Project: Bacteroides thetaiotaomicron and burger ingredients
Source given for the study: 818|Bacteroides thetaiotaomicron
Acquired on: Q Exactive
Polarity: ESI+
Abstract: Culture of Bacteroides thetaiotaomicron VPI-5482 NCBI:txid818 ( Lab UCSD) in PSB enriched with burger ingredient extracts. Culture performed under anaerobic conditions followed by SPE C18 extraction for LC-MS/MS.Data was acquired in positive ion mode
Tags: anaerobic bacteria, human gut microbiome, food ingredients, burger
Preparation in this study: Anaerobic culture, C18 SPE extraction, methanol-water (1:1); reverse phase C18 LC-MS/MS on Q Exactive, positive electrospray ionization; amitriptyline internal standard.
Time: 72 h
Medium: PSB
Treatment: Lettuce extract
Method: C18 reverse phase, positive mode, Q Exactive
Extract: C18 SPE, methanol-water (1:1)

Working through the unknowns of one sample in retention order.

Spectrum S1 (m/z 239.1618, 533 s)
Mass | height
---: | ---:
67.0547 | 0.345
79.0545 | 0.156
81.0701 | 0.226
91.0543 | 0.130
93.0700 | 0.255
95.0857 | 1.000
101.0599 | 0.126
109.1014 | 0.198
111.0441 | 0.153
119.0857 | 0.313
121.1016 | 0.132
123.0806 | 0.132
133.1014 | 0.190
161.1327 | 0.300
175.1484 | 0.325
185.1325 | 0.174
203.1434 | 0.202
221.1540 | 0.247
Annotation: Small ions: 101.0599 C5H9O2+.

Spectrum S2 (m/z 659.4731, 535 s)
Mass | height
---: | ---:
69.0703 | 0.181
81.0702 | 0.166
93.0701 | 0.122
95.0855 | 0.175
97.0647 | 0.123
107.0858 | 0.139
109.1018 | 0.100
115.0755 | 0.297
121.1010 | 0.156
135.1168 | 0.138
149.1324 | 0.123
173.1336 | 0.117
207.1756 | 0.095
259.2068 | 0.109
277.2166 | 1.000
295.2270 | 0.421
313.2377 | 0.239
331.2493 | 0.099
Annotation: Small ions: 149.1324 C11H17+, 135.1168 C10H15+, 121.1010 C9H13+, 115.0755 C6H11O2+, 109.1018 C8H13+, 107.0858 C8H11+, 97.0647 C6H9O+, 95.0855 C7H11+, 93.0701 C7H9+, 81.0702 C6H9+, 69.0703 C5H9+.

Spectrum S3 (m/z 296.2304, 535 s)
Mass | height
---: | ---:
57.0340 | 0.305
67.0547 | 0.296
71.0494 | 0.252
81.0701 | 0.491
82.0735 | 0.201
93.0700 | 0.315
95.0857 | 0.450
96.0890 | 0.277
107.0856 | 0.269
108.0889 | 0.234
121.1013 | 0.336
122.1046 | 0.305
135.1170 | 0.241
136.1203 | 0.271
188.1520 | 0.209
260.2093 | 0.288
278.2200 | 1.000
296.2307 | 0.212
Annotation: The ion is C18H31O3+. What was isolated is the M+1 isotope of that ion.
